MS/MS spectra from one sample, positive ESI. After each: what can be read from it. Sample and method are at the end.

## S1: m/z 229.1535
strong (>30%): 116.070 [C5H10NO2+] 86.096 [C5H12N+]
medium (5-30%): 120.082 113.108 136.948 117.072 84.084 160.075 178.973 182.088 188.922 154.961 90.945 124.075 [C7H10NO+] 172.947 211.094
weak (<5%): 128.894 193.086
Result: Ion C11H21N2O3+, likely [M+H]+ of C11H20N2O3; structure open. Class: Carboxylic acids and derivatives. A better scan would help confirm this. It comes off at 1.9 min.
Structure candidates for C11H20N2O3 [M+H]+, most likely first: 17% H-Ile-Pro-OH, CCC(C)C(N)C(=O)N1CCCC1C(=O)O; 13% Leucylproline, CC(C)CC(N)C(=O)N1CCCC1C(=O)O; 70% something else

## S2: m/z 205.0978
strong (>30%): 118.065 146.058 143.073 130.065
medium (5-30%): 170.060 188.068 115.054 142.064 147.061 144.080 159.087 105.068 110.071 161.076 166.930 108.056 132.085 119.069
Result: The ion is C11H13N2O2+. A better scan would help confirm this. It comes off at 1.9 min.

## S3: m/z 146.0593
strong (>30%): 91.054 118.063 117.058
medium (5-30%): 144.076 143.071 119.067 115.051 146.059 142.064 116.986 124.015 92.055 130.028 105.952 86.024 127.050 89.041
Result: Mass differences fit CO to 118.063. Low-mass fragments fit 91.054 C7H7+. Commonly read as 91.054 (benzyl or tropylium), though other structures fit. It comes off at 2.0 min.

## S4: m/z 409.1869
strong (>30%): 188.069 [C11H10NO2+] 173.056
medium (5-30%): 245.112 84.081 [C5H10N+] 175.106 [C7H15N2O3+] 307.059 157.985 322.173 238.087 239.114 [C12H17NO4+•] 147.067 [C9H9NO+•] 183.115 [C14H15+] 186.105 167.090 170.060 [C11H8NO+] 314.745 189.081 152.059
Result: Ion C22H25N4O4+, likely [M+H]+ of C22H24N4O4; structure open. A better scan would help confirm this. It comes off at 2.1 min.

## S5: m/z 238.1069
strong (>30%): 132.081 [C9H10N+]
medium (5-30%): 105.069 [C8H9+] 192.103 117.058 84.081 [C5H10N+] 130.062 188.923
weak (<5%): 193.102 119.071 213.031
Result: Ion C12H16NO4+, likely [M+H]+ of C12H15NO4; structure open. A better scan would help confirm this. It comes off at 2.1 min.

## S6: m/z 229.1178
strong (>30%): 116.070 [C5H10NO2+] 86.095 [C5H12N+] 84.044 [C4H6NO+]
medium (5-30%): 110.072 141.100 157.116 183.119 145.927 163.939 163.088 141.022 175.121 166.067 80.047 138.089 111.085 184.109 206.930
Result: Ion formula probably C10H17N2O4+. It comes off at 2.2 min.

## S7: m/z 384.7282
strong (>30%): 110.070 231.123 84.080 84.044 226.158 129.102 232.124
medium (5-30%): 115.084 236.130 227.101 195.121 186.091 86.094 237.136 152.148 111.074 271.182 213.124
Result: Low-mass fragments fit 129.102 C6H13N2O+, 110.070 C5H8N3+, 84.080 C5H10N+, 84.044 C4H6NO+. Commonly read as 110.070 (histidine immonium), 84.080 (lysine or pipecolate immonium), 84.044 (glutamate or glutamine fragment), though other structures fit. It comes off at 2.2 min.

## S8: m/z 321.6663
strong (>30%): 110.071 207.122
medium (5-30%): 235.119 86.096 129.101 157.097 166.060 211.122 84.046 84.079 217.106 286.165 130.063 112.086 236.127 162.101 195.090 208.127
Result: Low-mass fragments fit 112.086 C5H10N3+, 110.071 C5H8N3+, 86.096 C5H12N+. Commonly read as 110.071 (histidine immonium), 86.096 (leucine or isoleucine immonium), though other structures fit. It comes off at 2.2 min.

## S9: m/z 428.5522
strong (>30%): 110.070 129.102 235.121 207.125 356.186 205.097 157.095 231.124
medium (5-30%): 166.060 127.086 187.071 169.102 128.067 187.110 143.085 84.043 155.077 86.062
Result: Low-mass fragments fit 166.060 C7H8N3O2+, 143.085 C11H11+, 129.102 C6H13N2O+, 127.086 C6H11N2O+, 110.070 C5H8N3+. Commonly read as 110.070 (histidine immonium), though other structures fit. It comes off at 2.2 min.

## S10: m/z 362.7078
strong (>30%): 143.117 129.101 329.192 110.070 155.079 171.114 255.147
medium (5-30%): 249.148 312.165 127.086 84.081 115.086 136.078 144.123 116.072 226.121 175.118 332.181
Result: Low-mass fragments fit 143.117 C7H15N2O+, 127.086 C6H11N2O+, 115.086 C5H11N2O+, 110.070 C5H8N3+, 84.081 C5H10N+. Commonly read as 110.070 (histidine immonium), 84.081 (lysine or pipecolate immonium), though other structures fit. It comes off at 2.2 min.

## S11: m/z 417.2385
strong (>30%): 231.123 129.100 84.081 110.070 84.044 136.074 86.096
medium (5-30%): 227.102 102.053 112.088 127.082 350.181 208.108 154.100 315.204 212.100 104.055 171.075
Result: Low-mass fragments fit 171.075 C7H11N2O3+, 110.070 C5H8N3+, 86.096 C5H12N+, 84.081 C5H10N+, 84.044 C4H6NO+. Commonly read as 110.070 (histidine immonium), 86.096 (leucine or isoleucine immonium), 84.081 (lysine or pipecolate immonium), though other structures fit. It comes off at 2.2 min.

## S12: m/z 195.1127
strong (>30%): 135.043 [C8H7O2+ (C2H8N2 lost)] 107.048 [C7H7O+ (C3H8N2O lost)] 98.060 [C5H8NO+ (C5H7NO lost)]
medium (5-30%): 195.115 108.054 84.082
weak (<5%): 79.052 136.047
Result: The ion is C10H15N2O2+. A better scan would help confirm this. It comes off at 2.2 min.
Structure candidates for C10H14N2O2 [M+H]+, most likely first: 5% 2-aminoethyl 4-(aminomethyl)benzoate, NCCOC(=O)c1ccc(CN)cc1; 3% N-(2-aminoethyl)-2-(4-hydroxyphenyl)acetamide, NCCNC(=O)Cc1ccc(O)cc1; 3% 4-[(2-aminoethylamino)methyl]benzoic acid, NCCNCc1ccc(C(=O)O)cc1; 89% something else

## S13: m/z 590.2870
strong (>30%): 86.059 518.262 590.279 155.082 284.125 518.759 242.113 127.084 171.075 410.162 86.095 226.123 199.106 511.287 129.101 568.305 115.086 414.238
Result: Low-mass fragments fit 171.075 C7H11N2O3+, 129.101 C6H13N2O+, 115.086 C5H11N2O+, 86.059 C4H8NO+. It comes off at 2.3 min.

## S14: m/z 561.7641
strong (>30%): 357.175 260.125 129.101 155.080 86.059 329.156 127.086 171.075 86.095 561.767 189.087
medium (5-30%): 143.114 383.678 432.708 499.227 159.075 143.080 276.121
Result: Low-mass fragments fit 171.075 C7H11N2O3+, 159.075 C6H11N2O3+, 127.086 C6H11N2O+, 86.095 C5H12N+, 86.059 C4H8NO+. Commonly read as 86.095 (leucine or isoleucine immonium), though other structures fit. It comes off at 2.3 min.

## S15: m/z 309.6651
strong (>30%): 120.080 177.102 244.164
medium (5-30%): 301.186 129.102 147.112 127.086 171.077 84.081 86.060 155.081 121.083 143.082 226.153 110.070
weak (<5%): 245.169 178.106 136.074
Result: Low-mass fragments fit 86.060 C4H8NO+, 84.081 C5H10N+. It comes off at 2.3 min.

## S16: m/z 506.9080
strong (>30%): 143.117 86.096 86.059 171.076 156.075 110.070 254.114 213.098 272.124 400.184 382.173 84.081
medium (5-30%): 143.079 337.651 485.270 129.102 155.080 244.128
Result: Low-mass fragments fit 143.117 C7H15N2O+, 129.102 C6H13N2O+, 110.070 C5H8N3+, 86.096 C5H12N+, 86.059 C4H8NO+. Commonly read as 110.070 (histidine immonium), 86.096 (leucine or isoleucine immonium), though other structures fit. It comes off at 2.3 min.

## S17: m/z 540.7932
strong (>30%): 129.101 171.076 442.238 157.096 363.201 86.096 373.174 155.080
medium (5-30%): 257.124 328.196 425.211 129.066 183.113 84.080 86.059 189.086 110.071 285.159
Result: Low-mass fragments fit 157.096 C7H13N2O2+, 129.101 C6H13N2O+, 86.096 C5H12N+, 84.080 C5H10N+. Commonly read as 86.096 (leucine or isoleucine immonium), 84.080 (lysine or pipecolate immonium), though other structures fit. It comes off at 2.3 min.

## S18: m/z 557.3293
strong (>30%): 256.165 189.086 [C7H13N2O4+] 199.143 [C10H19N2O2+] 171.149 245.113 [C11H13N6O+]
medium (5-30%): 86.096 [C5H12N+] 257.167 129.101 [C6H13N2O+] 215.140 [C13H17N3+•] 341.253 [C17H33N4O3+] 190.090 86.060 [C4H8NO+] 120.080 [C8H10N+] 136.076 385.206 [C17H29N4O6+] 173.126 173.090 [C7H13N2O3+] 155.081 [C7H11N2O2+]
Result: Ion C25H45N6O8+, likely [M+H]+ of C25H44N6O8; structure open. It comes off at 2.4 min.

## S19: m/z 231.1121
strong (>30%): 158.096 [C11H12N+ (C2H3NO2 lost)]
medium (5-30%): 143.073 [C10H9N+•] 168.081 130.064 [C9H8N+ indolylmethyl (quinolinium)] 144.080 [C10H10N+ (C3H5NO2 lost)] 154.064 [C11H8N+ (C2H7NO2 lost)] 146.060 [C9H8NO+ (C4H7NO lost)] 159.098 156.079 [C11H10N+ (C2H5NO2 lost)] 212.035 188.071 125.071
weak (<5%): 214.084 [C13H12NO2+ (NH3 lost)] 169.085
Result: [M+H]+ of C13H14N2O2, probably Tetrahydroharman-3-carboxylic acid, CC1NC(C(=O)O)Cc2c1[nH]c1ccccc21. It comes off at 2.4 min.
Structure candidates for C13H14N2O2 [M+H]+, most likely first: 72% Tetrahydroharman-3-carboxylic acid, CC1NC(C(=O)O)Cc2c1[nH]c1ccccc21; 4% CC1c2c([nH]c3ccccc23)CNC1C(=O)O; 24% something else

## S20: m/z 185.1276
strong (>30%): 86.096 [C5H12N+ (C4H5NO2 lost)] 112.113
medium (5-30%): 114.089 140.106 [C8H14NO+ (CH3NO lost)] 128.058 130.067 113.966 97.970 116.970 118.943 106.970 140.068 84.083 83.036 158.130
weak (<5%): 79.053 [C6H7+] 84.959 118.064 [C8H8N+ (CH9NO2 lost)]
Result: The ion is C9H17N2O2+. A better scan would help confirm this. It comes off at 2.5 min.
Structure candidates for C9H16N2O2 [M+H]+, most likely first: 9% 3-methyl-6-(2-methylpropyl)piperazine-2,5-dione, CC(C)CC1NC(=O)C(C)NC1=O; 3% 3-[(2S)-Butan-2-yl]-6-methylpiperazine-2,5-dione, CCC(C)C1NC(=O)C(C)NC1=O; 88% something else

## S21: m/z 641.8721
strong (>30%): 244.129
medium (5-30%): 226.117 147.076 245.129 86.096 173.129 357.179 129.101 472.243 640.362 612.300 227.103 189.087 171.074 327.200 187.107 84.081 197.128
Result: Low-mass fragments fit 147.076 C5H11N2O3+, 129.101 C6H13N2O+, 86.096 C5H12N+, 84.081 C5H10N+. It comes off at 2.5 min.

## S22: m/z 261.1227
strong (>30%): 120.080 [C8H10N+]
medium (5-30%): 86.059 [C4H8NO+] 187.121 215.118 170.068 [C7H10N2O3+•] 170.095 [C12H12N+ (C2H5NO3 lost)] 160.112 121.083 136.077 261.122 [precursor] 91.054 [C7H7+] 107.048 [C7H7O+] 152.058
Result: Likely cyclo(-L-Phe-D-6-Hyp), O=C1C(Cc2ccccc2)N=C(O)C2(O)CCCN12 or a close isomer (C14H16N2O3, [M+H]+). It comes off at 2.5 min.
Structure candidates for C14H16N2O3 [M+H]+, most likely first: 30% cyclo(Phe-4-Hyp), O=C1C(Cc2ccccc2)N=C(O)C2CC(O)CN12; 22% cyclo(-L-Phe-D-6-Hyp), O=C1C(Cc2ccccc2)N=C(O)C2(O)CCCN12; 8% O=C1NC(Cc2ccccc2)C(=O)N2CCC(O)C12; 6% 3S-hydroxylcyclo(S-Pro-S-Phe), O=C1NC(Cc2ccccc2)C(=O)N2C(O)CCC12; 34% something else

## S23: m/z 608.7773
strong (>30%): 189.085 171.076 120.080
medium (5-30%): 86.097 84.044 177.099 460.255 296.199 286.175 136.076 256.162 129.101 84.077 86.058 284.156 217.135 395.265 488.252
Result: Low-mass fragments fit 129.101 C6H13N2O+, 120.080 C8H10N+, 84.044 C4H6NO+. Commonly read as 120.080 (phenylalanine immonium), 84.044 (glutamate or glutamine fragment), though other structures fit. It comes off at 2.5 min.

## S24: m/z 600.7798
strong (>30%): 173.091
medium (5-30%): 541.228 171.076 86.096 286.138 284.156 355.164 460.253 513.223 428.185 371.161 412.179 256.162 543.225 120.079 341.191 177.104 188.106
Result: Low-mass fragments fit 173.091 C7H13N2O3+, 171.076 C7H11N2O3+, 86.096 C5H12N+. Commonly read as 86.096 (leucine or isoleucine immonium), though other structures fit. It comes off at 2.5 min.

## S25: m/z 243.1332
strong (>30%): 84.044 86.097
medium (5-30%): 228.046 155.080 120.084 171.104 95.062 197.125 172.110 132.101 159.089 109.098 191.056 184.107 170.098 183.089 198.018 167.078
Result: Ion formula probably C11H19N2O4+. It comes off at 2.6 min.

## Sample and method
Source: Cutibacterium acnes
Acquired on: maXis
This injection: material: bacterial culture; medium: fecal culture medium with bile salts; strain: Propionibacterium acnes HL063PA2; extract: methanol; method: polar C18 reverse phase, positive ESI, maXis Q-ToF; time: 72 h anaerobic incubation
Title: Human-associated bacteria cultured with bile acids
